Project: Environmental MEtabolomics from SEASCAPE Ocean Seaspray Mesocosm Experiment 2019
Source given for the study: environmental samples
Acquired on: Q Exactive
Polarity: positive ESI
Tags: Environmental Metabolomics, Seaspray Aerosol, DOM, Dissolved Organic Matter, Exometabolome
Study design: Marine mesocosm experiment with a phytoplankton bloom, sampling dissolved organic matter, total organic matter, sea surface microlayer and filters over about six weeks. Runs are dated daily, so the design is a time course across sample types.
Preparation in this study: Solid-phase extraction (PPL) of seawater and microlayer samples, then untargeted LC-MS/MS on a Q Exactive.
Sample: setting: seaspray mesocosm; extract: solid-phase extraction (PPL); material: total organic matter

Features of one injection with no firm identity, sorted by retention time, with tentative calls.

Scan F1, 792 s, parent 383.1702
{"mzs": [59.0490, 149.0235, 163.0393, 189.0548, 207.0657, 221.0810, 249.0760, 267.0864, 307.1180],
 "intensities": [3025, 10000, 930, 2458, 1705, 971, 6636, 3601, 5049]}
C19H27O8+; most likely C19H26O8 as [M+H]+. No structure assigned. Confidence 0.83.
Annotated peaks: 59.0490 = C3H7O+ | 149.0235 = C8H5O3+ | 163.0393 = C9H7O3+ | 189.0548 = C11H9O3+ | 207.0657 = C11H11O4+ | 221.0810 = C12H13O4+ | 249.0760 = C13H13O5+ | 267.0864 = C13H15O6+ | 307.1180 = C16H19O6+

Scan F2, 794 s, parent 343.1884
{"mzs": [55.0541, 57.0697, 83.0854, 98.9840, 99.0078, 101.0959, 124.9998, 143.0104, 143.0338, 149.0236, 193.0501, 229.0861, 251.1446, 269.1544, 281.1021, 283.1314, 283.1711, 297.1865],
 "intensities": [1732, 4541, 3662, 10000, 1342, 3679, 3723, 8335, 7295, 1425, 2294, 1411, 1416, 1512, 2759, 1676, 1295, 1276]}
[M+H]+ of C14H31O7P; a weak lead is bis(2-butoxyethyl) 2-hydroxyethyl phosphate, CCCCOCCOP(=O)(OCCO)OCCOCCCC or something close to it. This scan alone may not settle the call. Confidence 0.50.
Structure candidates for C14H31O7P [M+H]+, most likely first: bis(2-butoxyethyl) 2-hydroxyethyl phosphate, CCCCOCCOP(=O)(OCCO)OCCOCCCC, p=18% | CCCCOCCOCCOP(=O)(O)OCCOCCCC (in silico), p=3% | none of these, p=79%
Annotated peaks: 55.0541 = C4H7+ | 57.0697 = C4H9+ | 83.0854 = C6H11+ | 98.9840 = H4O4P+ | 99.0078 = C4H3O3+ | 101.0959 = C6H13O+ | 124.9998 = C2H6O4P+ | 143.0104 = C2H8O5P+ | 143.0338 = C6H7O4+ | 283.1314 = C11H24O6P+

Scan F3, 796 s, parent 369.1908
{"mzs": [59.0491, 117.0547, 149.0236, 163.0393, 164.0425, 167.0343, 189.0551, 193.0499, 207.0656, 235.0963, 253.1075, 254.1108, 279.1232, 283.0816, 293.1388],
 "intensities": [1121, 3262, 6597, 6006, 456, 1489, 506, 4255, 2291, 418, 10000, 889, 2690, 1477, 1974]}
C19H29O7+; most likely C19H28O7 as [M+H]+. No structure assigned. Confidence 0.76.
Annotated peaks: 59.0491 = C3H7O+ | 117.0547 = C5H9O3+ | 149.0236 = C8H5O3+ | 163.0393 = C9H7O3+ | 167.0343 = C8H7O4+ | 189.0551 = C11H9O3+ | 193.0499 = C10H9O4+ | 207.0656 = C11H11O4+ | 235.0963 = C13H15O4+ | 253.1075 = C13H17O5+ | 279.1232 = C15H19O5+ | 283.0816 = C13H15O7+ | 293.1388 = C16H21O5+

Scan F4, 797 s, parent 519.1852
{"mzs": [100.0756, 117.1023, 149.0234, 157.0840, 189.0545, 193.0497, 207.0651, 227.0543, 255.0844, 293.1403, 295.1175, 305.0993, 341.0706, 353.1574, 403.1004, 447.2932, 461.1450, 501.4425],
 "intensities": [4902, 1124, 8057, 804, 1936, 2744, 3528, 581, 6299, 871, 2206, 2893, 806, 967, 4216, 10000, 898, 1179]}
Best ion formula, uncertain: C24H32NaO11+. This scan alone may not settle the call. Confidence 0.56.
Annotated peaks: 149.0234 = C8H5O3+ | 157.0840 = C6H14NaO3+ | 189.0545 = C11H9O3+ | 193.0497 = C10H9O4+ | 207.0651 = C11H11O4+ | 227.0543 = C10H11O6+ | 255.0844 = C10H16NaO6+ | 295.1175 = C15H19O6+ | 305.0993 = C14H18NaO6+ | 353.1574 = C16H26NaO7+ | 403.1004 = C18H20NaO9+

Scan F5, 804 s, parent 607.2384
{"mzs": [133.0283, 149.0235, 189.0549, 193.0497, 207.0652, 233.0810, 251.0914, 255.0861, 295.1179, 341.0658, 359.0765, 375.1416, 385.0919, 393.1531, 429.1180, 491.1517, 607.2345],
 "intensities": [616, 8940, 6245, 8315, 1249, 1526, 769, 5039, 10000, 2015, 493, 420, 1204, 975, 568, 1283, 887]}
Best ion formula, uncertain: C28H40NaO13+. This scan alone may not settle the call. Confidence 0.64.
Annotated peaks: 133.0283 = C8H5O2+ | 149.0235 = C8H5O3+ | 189.0549 = C11H9O3+ | 193.0497 = C10H9O4+ | 207.0652 = C11H11O4+ | 233.0810 = C13H13O4+ | 251.0914 = C13H15O5+ | 255.0861 = C12H15O6+ | 295.1179 = C15H19O6+ | 375.1416 = C18H24NaO7+ | 393.1531 = C20H25O8+ | 491.1517 = C22H28NaO11+ | 607.2345 = C28H40NaO13+ precursor

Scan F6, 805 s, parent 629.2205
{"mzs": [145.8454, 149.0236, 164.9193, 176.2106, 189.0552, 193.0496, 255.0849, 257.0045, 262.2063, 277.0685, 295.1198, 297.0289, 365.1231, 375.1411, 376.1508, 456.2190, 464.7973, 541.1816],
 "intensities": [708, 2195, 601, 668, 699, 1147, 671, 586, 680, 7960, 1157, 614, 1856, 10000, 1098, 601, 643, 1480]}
C30H38NaO13+; most likely C30H38O13 as [M+Na]+. No structure assigned. Confidence 0.81.
Annotated peaks: 149.0236 = C8H5O3+ | 189.0552 = C11H9O3+ | 193.0496 = C10H9O4+ | 277.0685 = C12H14NaO6+ | 365.1231 = C18H21O8+ | 375.1411 = C18H24NaO7+ | 376.1508 = C20H24O7+•

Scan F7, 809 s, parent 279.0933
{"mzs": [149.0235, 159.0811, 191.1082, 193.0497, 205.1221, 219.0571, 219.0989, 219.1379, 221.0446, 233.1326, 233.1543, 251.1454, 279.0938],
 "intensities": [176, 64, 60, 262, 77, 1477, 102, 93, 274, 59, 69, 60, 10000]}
The ion is C18H16OP+.

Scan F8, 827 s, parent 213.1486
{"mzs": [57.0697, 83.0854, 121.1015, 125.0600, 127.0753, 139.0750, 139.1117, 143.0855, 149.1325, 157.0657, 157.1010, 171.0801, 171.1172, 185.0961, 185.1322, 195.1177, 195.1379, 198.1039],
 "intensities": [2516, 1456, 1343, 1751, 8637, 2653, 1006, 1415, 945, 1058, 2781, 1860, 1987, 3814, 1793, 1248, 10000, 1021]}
C12H21O3+; most likely C12H20O3 as [M+H]+. No structure assigned. Confidence 0.90.
Annotated peaks: 57.0697 = C4H9+ | 83.0854 = C6H11+ | 121.1015 = C9H13+ | 125.0600 = C7H9O2+ | 127.0753 = C7H11O2+ | 139.0750 = C8H11O2+ | 139.1117 = C9H15O+ | 143.0855 = C11H11+ | 149.1325 = C11H17+ | 195.1379 = C12H19O2+

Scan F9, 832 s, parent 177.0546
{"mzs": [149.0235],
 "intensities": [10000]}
[M+H-H2O]+ of C10H10O4; best candidate, uncertain: Monoethyl phthalate, CCOC(=O)c1ccccc1C(=O)O. Confidence 0.63.
Structure candidates for C10H10O4 [M+H-H2O]+, most likely first: Monoethyl phthalate, CCOC(=O)c1ccccc1C(=O)O, p=63% | none of these, p=37%
Annotated peaks: 149.0235 = C8H5O3+

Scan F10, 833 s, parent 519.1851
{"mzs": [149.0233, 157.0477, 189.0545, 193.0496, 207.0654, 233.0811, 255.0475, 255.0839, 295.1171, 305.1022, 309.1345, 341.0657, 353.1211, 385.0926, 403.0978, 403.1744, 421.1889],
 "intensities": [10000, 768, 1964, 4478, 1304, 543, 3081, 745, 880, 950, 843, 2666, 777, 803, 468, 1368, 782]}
Best ion formula, uncertain: C26H31O11+. Confidence 0.57.
Annotated peaks: 149.0233 = C8H5O3+ | 189.0545 = C11H9O3+ | 193.0496 = C10H9O4+ | 207.0654 = C11H11O4+ | 233.0811 = C13H13O4+ | 295.1171 = C15H19O6+ | 305.1022 = C16H17O6+ | 341.0657 = C18H13O7+ | 385.0926 = C20H17O8+ | 403.1744 = C22H27O7+

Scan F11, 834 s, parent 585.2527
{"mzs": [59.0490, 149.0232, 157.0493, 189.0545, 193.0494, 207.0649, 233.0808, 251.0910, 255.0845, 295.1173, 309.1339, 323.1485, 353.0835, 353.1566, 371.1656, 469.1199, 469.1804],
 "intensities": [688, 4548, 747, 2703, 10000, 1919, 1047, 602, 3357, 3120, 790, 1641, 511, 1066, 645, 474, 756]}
Best ion formula, uncertain: C28H41O13+. This ion alone may not settle the call. Confidence 0.69.
Annotated peaks: 59.0490 = C3H7O+ | 149.0232 = C8H5O3+ | 157.0493 = C7H9O4+ | 189.0545 = C11H9O3+ | 193.0494 = C10H9O4+ | 207.0649 = C11H11O4+ | 233.0808 = C13H13O4+ | 251.0910 = C13H15O5+ | 295.1173 = C15H19O6+ | 309.1339 = C16H21O6+ | 323.1485 = C17H23O6+

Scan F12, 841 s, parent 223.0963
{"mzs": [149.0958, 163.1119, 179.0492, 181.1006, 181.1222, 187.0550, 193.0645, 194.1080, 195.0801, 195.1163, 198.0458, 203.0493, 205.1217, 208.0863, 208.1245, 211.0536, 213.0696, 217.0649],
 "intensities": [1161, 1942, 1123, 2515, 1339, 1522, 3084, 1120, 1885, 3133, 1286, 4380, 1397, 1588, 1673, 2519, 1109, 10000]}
The ion is C12H15O4+. This scan alone may not settle the call.

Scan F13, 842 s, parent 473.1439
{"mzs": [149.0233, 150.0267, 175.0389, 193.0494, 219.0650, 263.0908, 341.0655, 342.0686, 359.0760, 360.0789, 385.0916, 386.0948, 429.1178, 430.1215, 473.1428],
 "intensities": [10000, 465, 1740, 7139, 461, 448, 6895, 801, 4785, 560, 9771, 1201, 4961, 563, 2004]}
[M+H]+ of C24H24O10; a weak lead is O=C1OCCOCCOC(=O)c2cccc(c2)C(=O)OCCOCCOC(=O)c2cccc1c2 or something close to it. Class: Carboxylic acids and derivatives. Confidence 0.52.
Structure candidates for C24H24O10 [M+H]+, most likely first: O=C1OCCOCCOC(=O)c2ccc(cc2)C(=O)OCCOCCOC(=O)c2ccc1cc2, p=30% | O=C1OCCOCCOC(=O)c2cccc(c2)C(=O)OCCOCCOC(=O)c2cccc1c2, p=10% | O=C1OCCOCCOC(=O)c2ccccc2C(=O)OCCOCCOC(=O)c2ccccc21, p=5% | none of these, p=55%
Annotated peaks: 149.0233 = C8H5O3+ | 175.0389 = C10H7O3+ | 193.0494 = C10H9O4+ | 219.0650 = C12H11O4+ | 263.0908 = C14H15O5+ | 341.0655 = C18H13O7+ | 359.0760 = C18H15O8+ | 385.0916 = C20H17O8+ | 429.1178 = C22H21O9+ | 473.1428 = C24H25O10+ precursor

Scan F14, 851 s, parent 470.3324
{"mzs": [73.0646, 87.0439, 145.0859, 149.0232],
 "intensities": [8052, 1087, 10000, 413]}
C22H48NO9+; most likely C22H44O9 as [M+NH4]+. No structure assigned. Confidence 0.89.
Annotated peaks: 73.0646 = C4H9O+ | 87.0439 = C4H7O2+ | 145.0859 = C7H13O3+ | 149.0232 = C8H5O3+

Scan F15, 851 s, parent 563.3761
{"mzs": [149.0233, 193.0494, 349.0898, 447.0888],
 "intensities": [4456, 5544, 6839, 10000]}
Best ion formula, uncertain: C27H56NaO10+. This ion alone may not settle the call.

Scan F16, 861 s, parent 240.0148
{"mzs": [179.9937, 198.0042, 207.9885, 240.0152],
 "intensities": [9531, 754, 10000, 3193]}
Likely methyl 2-(1,3-benzothiazol-2-ylsulfanyl)acetate, COC(=O)CSc1nc2ccccc2s1 (C10H9NO2S2, [M+H]+). Class: Benzothiazoles. Confidence 0.80.
Structure candidates for C10H9NO2S2 [M+H]+, most likely first: methyl 2-(1,3-benzothiazol-2-ylsulfanyl)acetate, COC(=O)CSc1nc2ccccc2s1, p=80% | none of these, p=20%
Annotated peaks: 179.9937 = C8H6NS2+ | 198.0042 = C8H8NOS2+ | 207.9885 = C9H6NOS2+ | 240.0152 = C10H10NO2S2+ precursor

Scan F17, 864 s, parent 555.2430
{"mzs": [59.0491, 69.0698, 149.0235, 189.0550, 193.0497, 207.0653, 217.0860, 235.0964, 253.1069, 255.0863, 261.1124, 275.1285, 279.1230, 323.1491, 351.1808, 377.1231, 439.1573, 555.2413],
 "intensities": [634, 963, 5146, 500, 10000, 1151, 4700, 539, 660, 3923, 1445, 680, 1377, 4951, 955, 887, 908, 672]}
Best ion formula, uncertain: C27H39O12+. Confidence 0.61.
Annotated peaks: 59.0491 = C3H7O+ | 69.0698 = C5H9+ | 149.0235 = C8H5O3+ | 189.0550 = C11H9O3+ | 193.0497 = C10H9O4+ | 207.0653 = C11H11O4+ | 217.0860 = C13H13O3+ | 235.0964 = C13H15O4+ | 253.1069 = C13H17O5+ | 255.0863 = C12H15O6+ | 261.1124 = C15H17O4+ | 275.1285 = C16H19O4+ | 279.1230 = C15H19O5+ | 323.1491 = C17H23O6+ | 351.1808 = C19H27O6+ | 377.1231 = C19H21O8+ | 555.2413 = C27H39O12+ precursor

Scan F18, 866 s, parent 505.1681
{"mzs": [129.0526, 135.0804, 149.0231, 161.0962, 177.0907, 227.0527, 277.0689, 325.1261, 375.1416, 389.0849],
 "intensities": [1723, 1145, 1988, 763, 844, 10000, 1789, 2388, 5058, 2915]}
C23H30NaO11+; most likely C23H30O11 as [M+Na]+. No structure assigned. Confidence 0.83.
Annotated peaks: 129.0526 = C4H10NaO3+ | 135.0804 = C9H11O+ | 149.0231 = C8H5O3+ | 161.0962 = C11H13O+ | 177.0907 = C11H13O2+ | 227.0527 = C8H12NaO6+ | 277.0689 = C12H14NaO6+ | 325.1261 = C14H22NaO7+ | 375.1416 = C18H24NaO7+ | 389.0849 = C17H18NaO9+

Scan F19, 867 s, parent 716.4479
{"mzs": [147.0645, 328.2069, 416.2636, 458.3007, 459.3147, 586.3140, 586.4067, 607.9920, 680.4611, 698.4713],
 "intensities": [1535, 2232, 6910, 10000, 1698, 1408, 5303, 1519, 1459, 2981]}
Tentative formulas, best first: C39H62N3O9+ 0.11.

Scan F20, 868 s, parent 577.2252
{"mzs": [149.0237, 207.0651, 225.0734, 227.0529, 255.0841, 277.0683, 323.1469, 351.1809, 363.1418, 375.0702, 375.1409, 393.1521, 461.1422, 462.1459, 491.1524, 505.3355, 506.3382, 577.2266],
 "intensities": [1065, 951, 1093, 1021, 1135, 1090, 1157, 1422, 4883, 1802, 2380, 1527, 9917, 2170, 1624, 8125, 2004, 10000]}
C27H38NaO12+; most likely C27H38O12 as [M+Na]+. No structure assigned. Confidence 0.90.
Annotated peaks: 149.0237 = C8H5O3+ | 207.0651 = C11H11O4+ | 225.0734 = C9H14NaO5+ | 227.0529 = C8H12NaO6+ | 255.0841 = C10H16NaO6+ | 277.0683 = C12H14NaO6+ | 323.1469 = C15H24NaO6+ | 351.1809 = C19H27O6+ | 363.1418 = C17H24NaO7+ | 375.1409 = C18H24NaO7+ | 393.1521 = C18H26NaO8+ | 461.1422 = C21H26NaO10+ | 491.1524 = C22H28NaO11+ | 577.2266 = C27H38NaO12+ precursor

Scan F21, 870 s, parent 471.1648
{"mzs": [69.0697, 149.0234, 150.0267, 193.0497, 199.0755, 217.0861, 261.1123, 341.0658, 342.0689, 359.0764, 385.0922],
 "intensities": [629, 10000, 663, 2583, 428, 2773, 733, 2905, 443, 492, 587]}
Best ion formula, uncertain: C25H27O9+. This ion alone may not settle the call. Confidence 0.86.
Annotated peaks: 69.0697 = C5H9+ | 149.0234 = C8H5O3+ | 193.0497 = C10H9O4+ | 199.0755 = C13H11O2+ | 217.0861 = C13H13O3+ | 261.1123 = C15H17O4+ | 341.0658 = C18H13O7+ | 359.0764 = C18H15O8+ | 385.0922 = C20H17O8+

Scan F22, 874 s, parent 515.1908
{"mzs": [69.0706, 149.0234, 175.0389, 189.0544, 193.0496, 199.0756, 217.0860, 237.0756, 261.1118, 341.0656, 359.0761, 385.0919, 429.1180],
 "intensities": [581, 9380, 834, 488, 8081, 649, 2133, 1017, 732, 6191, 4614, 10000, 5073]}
Best ion formula, uncertain: C27H31O10+. Confidence 0.55.
Annotated peaks: 69.0706 = C5H9+ | 149.0234 = C8H5O3+ | 175.0389 = C10H7O3+ | 189.0544 = C11H9O3+ | 193.0496 = C10H9O4+ | 199.0756 = C13H11O2+ | 217.0860 = C13H13O3+ | 237.0756 = C12H13O5+ | 261.1118 = C15H17O4+ | 341.0656 = C18H13O7+ | 359.0761 = C18H15O8+ | 385.0919 = C20H17O8+ | 429.1180 = C22H21O9+

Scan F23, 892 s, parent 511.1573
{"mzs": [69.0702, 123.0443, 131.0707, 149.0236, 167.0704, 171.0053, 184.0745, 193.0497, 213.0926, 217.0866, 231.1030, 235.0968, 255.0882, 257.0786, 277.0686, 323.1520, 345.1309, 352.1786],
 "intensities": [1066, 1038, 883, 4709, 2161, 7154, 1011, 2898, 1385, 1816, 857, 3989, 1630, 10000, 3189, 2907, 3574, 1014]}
Best ion formula, uncertain: C25H28NaO10+. Confidence 0.73.
Annotated peaks: 69.0702 = C5H9+ | 123.0443 = C7H7O2+ | 131.0707 = C6H11O3+ | 149.0236 = C8H5O3+ | 167.0704 = C9H11O3+ | 193.0497 = C10H9O4+ | 217.0866 = C13H13O3+ | 235.0968 = C13H15O4+ | 257.0786 = C13H14NaO4+ | 277.0686 = C12H14NaO6+ | 345.1309 = C17H22NaO6+

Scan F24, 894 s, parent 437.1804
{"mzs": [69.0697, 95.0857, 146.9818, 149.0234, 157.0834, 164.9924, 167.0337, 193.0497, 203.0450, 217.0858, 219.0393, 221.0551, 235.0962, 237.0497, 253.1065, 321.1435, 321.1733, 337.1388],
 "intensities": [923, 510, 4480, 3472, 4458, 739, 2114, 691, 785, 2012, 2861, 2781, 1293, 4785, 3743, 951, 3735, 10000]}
Best ion formula, uncertain: C22H29O9+. This scan alone may not settle the call. Much of the strong signal is not assigned to this ion.

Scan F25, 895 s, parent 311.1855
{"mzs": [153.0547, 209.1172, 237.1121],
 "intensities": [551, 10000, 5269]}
C17H27O5+; most likely C17H26O5 as [M+H]+. No structure assigned. Confidence 0.83.
Annotated peaks: 153.0547 = C8H9O3+ | 209.1172 = C12H17O3+ | 237.1121 = C13H17O4+
